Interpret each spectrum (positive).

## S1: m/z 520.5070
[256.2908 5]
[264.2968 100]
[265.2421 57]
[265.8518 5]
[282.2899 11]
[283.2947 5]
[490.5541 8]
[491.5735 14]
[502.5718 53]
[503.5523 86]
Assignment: Composition C34H66NO2+; not identified further. A better scan would help confirm this. Some main peaks are unassigned, so the spectrum may be mixed. RT 3277 s.

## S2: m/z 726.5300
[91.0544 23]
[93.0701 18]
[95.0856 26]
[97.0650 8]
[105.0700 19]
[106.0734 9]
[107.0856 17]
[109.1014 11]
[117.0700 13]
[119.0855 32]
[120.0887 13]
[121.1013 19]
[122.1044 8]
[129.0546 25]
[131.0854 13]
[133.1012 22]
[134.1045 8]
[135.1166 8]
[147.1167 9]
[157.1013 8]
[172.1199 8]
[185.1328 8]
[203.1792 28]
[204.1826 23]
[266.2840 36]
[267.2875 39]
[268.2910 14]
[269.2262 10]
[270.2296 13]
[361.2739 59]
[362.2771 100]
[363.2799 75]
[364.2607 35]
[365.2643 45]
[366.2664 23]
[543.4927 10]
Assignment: Tentative composition C41H75NO7P+. The selected precursor is its M+2 isotope peak. RT 3237 s.

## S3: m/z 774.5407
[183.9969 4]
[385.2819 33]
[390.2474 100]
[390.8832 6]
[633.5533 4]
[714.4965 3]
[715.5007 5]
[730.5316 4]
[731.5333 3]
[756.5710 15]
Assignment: Tentative composition C45H77NO7P+. RT 3280 s.

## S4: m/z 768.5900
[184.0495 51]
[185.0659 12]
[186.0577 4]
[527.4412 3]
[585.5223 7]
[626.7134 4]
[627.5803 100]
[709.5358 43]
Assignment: Tentative composition C44H83NO7P+. A better scan would help confirm this. RT 3238 s.

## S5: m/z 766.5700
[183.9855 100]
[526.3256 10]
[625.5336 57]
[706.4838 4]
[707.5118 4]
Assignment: Tentative composition C44H81NO7P+. A better scan would help confirm this. Some main peaks are unassigned, so the spectrum may be mixed. RT 3275 s.

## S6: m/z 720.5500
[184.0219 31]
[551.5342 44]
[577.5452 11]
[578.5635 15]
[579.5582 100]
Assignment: Tentative formulas, best first: C39H79NO8P+ 0.28. RT 3310 s.

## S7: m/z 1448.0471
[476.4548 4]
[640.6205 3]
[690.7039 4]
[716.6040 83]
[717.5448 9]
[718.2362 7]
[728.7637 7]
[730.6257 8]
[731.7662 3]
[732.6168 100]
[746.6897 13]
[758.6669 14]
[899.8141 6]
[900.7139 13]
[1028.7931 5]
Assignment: Composition C82H149N2O14P2+; not identified further. This ion alone may not settle the call. Some main peaks are unassigned, so the spectrum may be mixed. RT 3243 s.

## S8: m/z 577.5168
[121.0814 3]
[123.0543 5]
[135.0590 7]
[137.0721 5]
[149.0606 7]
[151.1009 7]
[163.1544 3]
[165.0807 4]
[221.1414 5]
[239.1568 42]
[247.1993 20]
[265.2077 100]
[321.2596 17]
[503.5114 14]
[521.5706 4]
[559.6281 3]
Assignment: Composition C37H69O4+; not identified further. A better scan would help confirm this. RT 3311 s.

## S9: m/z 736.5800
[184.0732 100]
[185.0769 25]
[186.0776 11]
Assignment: Tentatively the lipid PC O-32:0;O (C40H82NO8P, [M+H]+). RT 3250 s.
Fragment ions: 184.0732 = C5H15NO4P+

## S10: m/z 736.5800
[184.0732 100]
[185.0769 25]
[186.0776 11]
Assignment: Tentatively the lipid PC O-32:0;O (C40H82NO8P, [M+H]+). RT 3313 s.
Fragment ions: 184.0732 = C5H15NO4P+

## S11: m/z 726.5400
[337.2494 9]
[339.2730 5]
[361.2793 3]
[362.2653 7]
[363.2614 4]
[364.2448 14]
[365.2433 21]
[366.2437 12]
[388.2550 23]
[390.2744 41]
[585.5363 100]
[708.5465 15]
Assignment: Composition C41H77NO7P+; not identified further. A better scan would help confirm this. RT 3300 s.

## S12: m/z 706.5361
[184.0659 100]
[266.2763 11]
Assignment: Tentative composition C38H77NO8P+. A better scan would help confirm this. RT 3294 s.

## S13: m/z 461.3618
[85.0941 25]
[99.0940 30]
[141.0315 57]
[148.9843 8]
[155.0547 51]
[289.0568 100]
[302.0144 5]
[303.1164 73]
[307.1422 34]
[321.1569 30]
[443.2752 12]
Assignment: Composition C29H49O4+; not identified further. A better scan would help confirm this. Some main peaks are unassigned, so the spectrum may be mixed. RT 3249 s.

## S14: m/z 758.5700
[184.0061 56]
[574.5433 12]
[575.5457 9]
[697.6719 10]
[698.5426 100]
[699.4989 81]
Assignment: Composition C42H81NO8P+; not identified further. A better scan would help confirm this. RT 3283 s.

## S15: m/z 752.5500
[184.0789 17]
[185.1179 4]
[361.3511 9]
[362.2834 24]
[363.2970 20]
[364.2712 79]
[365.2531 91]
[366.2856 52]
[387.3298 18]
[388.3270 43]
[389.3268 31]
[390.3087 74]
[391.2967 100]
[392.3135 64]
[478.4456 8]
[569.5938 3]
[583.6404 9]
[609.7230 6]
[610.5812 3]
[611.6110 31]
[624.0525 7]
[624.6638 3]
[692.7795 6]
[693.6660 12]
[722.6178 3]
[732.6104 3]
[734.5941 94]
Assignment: Tentative composition C43H77NO7P+. The selected precursor is its M+2 isotope peak. RT 3269 s.

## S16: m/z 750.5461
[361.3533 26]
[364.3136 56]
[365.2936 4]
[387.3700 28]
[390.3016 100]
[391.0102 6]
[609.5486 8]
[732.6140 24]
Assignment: Tentative composition C43H77NO7P+. A better scan would help confirm this. RT 3319 s.
Fragment ions: 390.3016 = C24H40NO3+

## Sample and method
Sample origin: Mus musculus
Acquired on: LTQ Orbitrap Velos
Preparation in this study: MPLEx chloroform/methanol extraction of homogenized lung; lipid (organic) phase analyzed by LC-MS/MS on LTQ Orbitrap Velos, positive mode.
Run details: material: lung; method: lipidomics LC-MS/MS positive mode, LTQ Orbitrap Velos; time: 7 days
Study: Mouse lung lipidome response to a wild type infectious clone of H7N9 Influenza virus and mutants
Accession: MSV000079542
